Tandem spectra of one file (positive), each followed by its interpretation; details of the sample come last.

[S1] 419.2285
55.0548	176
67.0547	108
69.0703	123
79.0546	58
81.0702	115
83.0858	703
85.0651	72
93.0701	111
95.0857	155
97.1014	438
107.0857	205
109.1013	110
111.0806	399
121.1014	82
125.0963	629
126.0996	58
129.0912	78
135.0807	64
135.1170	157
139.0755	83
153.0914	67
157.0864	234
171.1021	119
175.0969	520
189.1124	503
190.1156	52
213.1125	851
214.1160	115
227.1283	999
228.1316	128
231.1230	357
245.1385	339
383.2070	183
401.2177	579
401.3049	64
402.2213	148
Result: Ion formula probably C20H35O9+. RT 2.9 min.
Fragment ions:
- 401.2177 C20H33O8+
- 383.2070 C20H31O7+
- 245.1385 C12H21O5+
- 231.1230 C11H19O5+
- 227.1283 C12H19O4+
- 213.1125 C11H17O4+
- 189.1124 C9H17O4+
- 175.0969 C8H15O4+
- 171.1021 C9H15O3+
- 157.0864 C8H13O3+
- 153.0914 C9H13O2+
- 139.0755 C8H11O2+
- 135.1170 C10H15+
- 135.0807 C9H11O+
- 129.0912 C7H13O2+
- 125.0963 C8H13O+
- 121.1014 C9H13+
- 111.0806 C7H11O+
- 109.1013 C8H13+
- 107.0857 C8H11+
- 97.1014 C7H13+
- 95.0857 C7H11+
- 93.0701 C7H9+
- 85.0651 C5H9O+
- 83.0858 C6H11+
- 81.0702 C6H9+
- 79.0546 C6H7+
- 69.0703 C5H9+
- 67.0547 C5H7+
- 55.0548 C4H7+

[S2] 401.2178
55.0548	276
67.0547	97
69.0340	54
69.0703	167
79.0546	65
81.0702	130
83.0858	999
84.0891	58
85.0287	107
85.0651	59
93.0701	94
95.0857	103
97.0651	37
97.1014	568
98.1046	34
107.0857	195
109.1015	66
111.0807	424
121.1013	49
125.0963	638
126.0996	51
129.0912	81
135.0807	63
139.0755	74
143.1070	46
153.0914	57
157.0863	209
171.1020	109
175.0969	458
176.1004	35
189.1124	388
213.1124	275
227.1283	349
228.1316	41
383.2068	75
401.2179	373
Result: Ion formula probably C20H33O8+. RT 2.9 min.
Fragment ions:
- 401.2179 C20H33O8+ precursor
- 383.2068 C20H31O7+
- 227.1283 C12H19O4+
- 213.1124 C11H17O4+
- 189.1124 C9H17O4+
- 175.0969 C8H15O4+
- 171.1020 C9H15O3+
- 157.0863 C8H13O3+
- 153.0914 C9H13O2+
- 143.1070 C8H15O2+
- 139.0755 C8H11O2+
- 135.0807 C9H11O+
- 129.0912 C7H13O2+
- 125.0963 C8H13O+
- 121.1013 C9H13+
- 111.0807 C7H11O+
- 109.1015 C8H13+
- 107.0857 C8H11+
- 97.1014 C7H13+
- 95.0857 C7H11+
- 93.0701 C7H9+
- 85.0651 C5H9O+
- 85.0287 C4H5O2+
- 83.0858 C6H11+
- 81.0702 C6H9+
- 79.0546 C6H7+
- 69.0703 C5H9+
- 69.0340 C4H5O+
- 67.0547 C5H7+
- 55.0548 C4H7+

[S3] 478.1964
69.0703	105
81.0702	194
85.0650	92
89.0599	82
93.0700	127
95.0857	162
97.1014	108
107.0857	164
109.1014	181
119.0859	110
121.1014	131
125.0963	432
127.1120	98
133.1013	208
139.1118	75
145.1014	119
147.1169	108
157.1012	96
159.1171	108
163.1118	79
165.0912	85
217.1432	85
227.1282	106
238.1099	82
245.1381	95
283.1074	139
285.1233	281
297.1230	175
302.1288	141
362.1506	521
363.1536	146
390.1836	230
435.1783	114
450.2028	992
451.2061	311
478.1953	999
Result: Ion formula probably C26H28N3O6+. RT 2.9 min.
Fragment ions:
- 478.1953 C26H28N3O6+ precursor
- 450.2028 C25H28N3O5+
- 435.1783 C24H25N3O5+•
- 362.1506 C21H20N3O3+
- 302.1288 C19H16N3O+
- 297.1230 C17H17N2O3+
- 285.1233 C16H17N2O3+
- 283.1074 C16H15N2O3+
- 245.1381 C12H21O5+
- 227.1282 C12H19O4+
- 165.0912 C10H13O2+
- 163.1118 C11H15O+
- 159.1171 C12H15+
- 157.1012 C12H13+
- 147.1169 C11H15+
- 145.1014 C11H13+
- 139.1118 C9H15O+
- 133.1013 C10H13+
- 127.1120 C8H15O+
- 125.0963 C8H13O+
- 121.1014 C9H13+
- 119.0859 C9H11+
- 109.1014 C8H13+
- 107.0857 C8H11+
- 97.1014 C7H13+
- 95.0857 C7H11+
- 93.0700 C7H9+
- 85.0650 C5H9O+
- 81.0702 C6H9+
- 69.0703 C5H9+

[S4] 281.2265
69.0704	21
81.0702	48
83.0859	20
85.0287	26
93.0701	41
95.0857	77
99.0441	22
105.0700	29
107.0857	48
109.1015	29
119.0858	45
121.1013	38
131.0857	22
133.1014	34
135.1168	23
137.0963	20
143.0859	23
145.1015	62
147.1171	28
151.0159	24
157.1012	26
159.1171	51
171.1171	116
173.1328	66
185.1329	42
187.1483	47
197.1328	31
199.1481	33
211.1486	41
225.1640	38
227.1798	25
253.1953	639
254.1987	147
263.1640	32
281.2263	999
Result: Ion formula probably C21H29+. RT 2.9 min.
Fragment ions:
- 281.2263 C21H29+ precursor
- 253.1953 C19H25+
- 225.1640 C17H21+
- 211.1486 C16H19+
- 199.1481 C15H19+
- 197.1328 C15H17+
- 187.1483 C14H19+
- 185.1329 C14H17+
- 173.1328 C13H17+
- 171.1171 C13H15+
- 159.1171 C12H15+
- 157.1012 C12H13+
- 147.1171 C11H15+
- 145.1015 C11H13+
- 133.1014 C10H13+
- 121.1013 C9H13+
- 119.0858 C9H11+
- 109.1015 C8H13+
- 107.0857 C8H11+
- 105.0700 C8H9+
- 95.0857 C7H11+
- 93.0701 C7H9+
- 81.0702 C6H9+

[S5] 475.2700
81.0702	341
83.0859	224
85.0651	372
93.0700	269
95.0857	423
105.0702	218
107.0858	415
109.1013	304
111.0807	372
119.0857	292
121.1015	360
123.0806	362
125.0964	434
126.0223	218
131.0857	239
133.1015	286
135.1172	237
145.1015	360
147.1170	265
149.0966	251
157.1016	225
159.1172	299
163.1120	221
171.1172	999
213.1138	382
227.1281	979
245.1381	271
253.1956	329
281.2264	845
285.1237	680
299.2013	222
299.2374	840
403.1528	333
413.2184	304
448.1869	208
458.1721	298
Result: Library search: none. Formula: undetermined. Neutral losses: C6H8O6 to 299.2374. Low-mass fragments fit 171.1172 C13H15+, 159.1172 C12H15+, 157.1016 C12H13+, 149.0966 C10H13O+, 147.1170 C11H15+, 145.1015 C11H13+, 135.1172 C10H15+, 133.1015 C10H13+, 131.0857 C10H11+, 125.0964 C8H13O+, 121.1015 C9H13+, 119.0857 C9H11+, 111.0807 C7H11O+, 109.1013 C8H13+, 107.0858 C8H11+, 105.0702 C8H9+, 95.0857 C7H11+, 93.0700 C7H9+, 85.0651 C5H9O+, 83.0859 C6H11+, 81.0702 C6H9+. RT 2.9 min.

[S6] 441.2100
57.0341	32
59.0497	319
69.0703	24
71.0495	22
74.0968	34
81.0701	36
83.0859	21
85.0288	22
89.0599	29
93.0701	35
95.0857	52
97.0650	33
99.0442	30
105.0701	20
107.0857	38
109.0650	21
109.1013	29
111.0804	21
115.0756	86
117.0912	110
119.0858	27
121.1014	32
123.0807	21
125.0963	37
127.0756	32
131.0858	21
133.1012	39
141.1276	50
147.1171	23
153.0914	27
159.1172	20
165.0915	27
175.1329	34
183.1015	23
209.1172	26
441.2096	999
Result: Ion C20H34NaO9+, likely [M+Na]+ of C20H34O9; structure open. A better scan would help confirm this. RT 3.0 min.
Fragment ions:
- 441.2096 C20H34NaO9+ precursor
- 209.1172 C12H17O3+
- 183.1015 C10H15O3+
- 175.1329 C9H19O3+
- 165.0915 C10H13O2+
- 159.1172 C12H15+
- 153.0914 C9H13O2+
- 147.1171 C11H15+
- 141.1276 C9H17O+
- 133.1012 C10H13+
- 131.0858 C10H11+
- 127.0756 C7H11O2+
- 125.0963 C8H13O+
- 123.0807 C8H11O+
- 121.1014 C9H13+
- 119.0858 C9H11+
- 117.0912 C6H13O2+
- 115.0756 C6H11O2+
- 111.0804 C7H11O+
- 109.1013 C8H13+
- 109.0650 C7H9O+
- 107.0857 C8H11+
- 105.0701 C8H9+
- 99.0442 C5H7O2+
- 97.0650 C6H9O+
- 95.0857 C7H11+
- 93.0701 C7H9+
- 89.0599 C4H9O2+
- 85.0288 C4H5O2+
- 83.0859 C6H11+
- 81.0701 C6H9+
- 71.0495 C4H7O+
- 69.0703 C5H9+
- 59.0497 C3H7O+
- 57.0341 C3H5O+

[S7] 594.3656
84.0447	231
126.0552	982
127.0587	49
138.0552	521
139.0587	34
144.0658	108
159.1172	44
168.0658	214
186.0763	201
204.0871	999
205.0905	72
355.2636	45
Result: [M+H]+ of C32H51NO9; a weak lead is CC(=O)NC1C(OC2C=C3CC(O)CCC3(C)C3CCC4(C)C(C(C)CCC(=O)O)CCC4C23)OC(CO)C(O)C1O or something close to it. Likely class: Steroids and steroid derivatives. RT 2.9 min.
Fragment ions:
- 355.2636 C24H35O2+
- 204.0871 C8H14NO5+
- 186.0763 C8H12NO4+
- 168.0658 C8H10NO3+
- 159.1172 C12H15+
- 144.0658 C6H10NO3+
- 138.0552 C7H8NO2+
- 126.0552 C6H8NO2+
- 84.0447 C4H6NO+
Structure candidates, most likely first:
- CC(=O)NC1C(OC2C=C3CC(O)CCC3(C)C3CCC4(C)C(C(C)CCC(=O)O)CCC4C23)OC(CO)C(O)C1O as [M+H]+: 34%
- CC(=O)NC1C(OC2CCC3(C)C(C2)C(O)C(O)C2C4CCC(C(C)CCC(=O)O)C4(C)CCC23)OC(CO)C(O)C1O as [M+H-H2O]+: 8%
- something else: 58%

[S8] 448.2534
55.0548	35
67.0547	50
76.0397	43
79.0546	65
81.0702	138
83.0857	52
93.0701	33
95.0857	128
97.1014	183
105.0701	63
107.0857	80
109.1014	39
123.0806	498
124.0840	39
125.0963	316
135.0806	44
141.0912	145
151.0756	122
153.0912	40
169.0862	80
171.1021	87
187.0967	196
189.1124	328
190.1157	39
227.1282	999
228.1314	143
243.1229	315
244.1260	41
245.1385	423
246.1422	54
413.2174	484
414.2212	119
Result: Ion formula probably C21H38NO9+. RT 2.9 min.
Fragment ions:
- 413.2174 C21H33O8+
- 245.1385 C12H21O5+
- 243.1229 C12H19O5+
- 227.1282 C12H19O4+
- 189.1124 C9H17O4+
- 187.0967 C9H15O4+
- 171.1021 C9H15O3+
- 169.0862 C9H13O3+
- 151.0756 C9H11O2+
- 141.0912 C8H13O2+
- 135.0806 C9H11O+
- 125.0963 C8H13O+
- 123.0806 C8H11O+
- 107.0857 C8H11+
- 105.0701 C8H9+
- 97.1014 C7H13+
- 95.0857 C7H11+
- 83.0857 C6H11+
- 81.0702 C6H9+
- 79.0546 C6H7+
- 67.0547 C5H7+

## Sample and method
Species: Homo sapiens
MS platform: Q Exactive
Time: day 4
Extract: ethanol-water (9:1)
Material: feces
Method: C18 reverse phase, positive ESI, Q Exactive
Keywords: SEED, untargeted metabolomics, fecal
Accession: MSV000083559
